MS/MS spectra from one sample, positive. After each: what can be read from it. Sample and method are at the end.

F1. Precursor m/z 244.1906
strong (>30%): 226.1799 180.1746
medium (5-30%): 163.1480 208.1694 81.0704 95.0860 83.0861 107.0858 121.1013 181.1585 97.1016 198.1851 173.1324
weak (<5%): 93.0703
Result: Ion C13H26NO3+, likely [M+H]+ of C13H25NO3; structure open. Elutes at 437 s.

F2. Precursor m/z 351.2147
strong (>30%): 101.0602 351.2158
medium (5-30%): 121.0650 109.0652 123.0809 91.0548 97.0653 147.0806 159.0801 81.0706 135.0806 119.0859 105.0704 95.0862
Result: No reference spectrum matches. Formula: undetermined. Small ions: 147.0806 C10H11O+, 135.0806 C9H11O+, 123.0809 C8H11O+, 121.0650 C8H9O+, 119.0859 C9H11+, 109.0652 C7H9O+, 105.0704 C8H9+, 101.0602 C5H9O2+, 97.0653 C6H9O+, 95.0862 C7H11+, 91.0548 C7H7+, 81.0706 C6H9+. Elutes at 432 s.

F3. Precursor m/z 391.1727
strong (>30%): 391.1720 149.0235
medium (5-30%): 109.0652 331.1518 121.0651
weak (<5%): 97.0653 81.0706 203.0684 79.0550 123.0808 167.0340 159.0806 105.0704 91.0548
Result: Ion C19H28NaO7+, likely [M+Na]+ of C19H28O7; structure open. Confidence 0.77. Elutes at 428 s.
Peaks: m/z 79.0550 C6H7+; m/z 81.0706 C6H9+; m/z 91.0548 C7H7+; m/z 97.0653 C6H9O+; m/z 105.0704 C8H9+; m/z 109.0652 C7H9O+; m/z 121.0651 C8H9O+; m/z 123.0808 C8H11O+; m/z 149.0235 C8H5O3+; m/z 159.0806 C11H11O+; m/z 167.0340 C8H7O4+; m/z 203.0684 C10H12NaO3+; m/z 331.1518 C17H24NaO5+; m/z 391.1720 C19H28NaO7+ (precursor)

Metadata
Source given for the study: environmental samples
Instrument: Q Exactive
Preparation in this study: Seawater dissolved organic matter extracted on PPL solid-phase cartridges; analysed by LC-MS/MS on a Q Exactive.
Setting: coastal survey (MBHUI)
Material: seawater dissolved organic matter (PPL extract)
Extract: PPL solid phase extraction
Study: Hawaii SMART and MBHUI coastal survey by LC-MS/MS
Keywords: DOM, Hawaii, Non-targeted LC-MS/MS
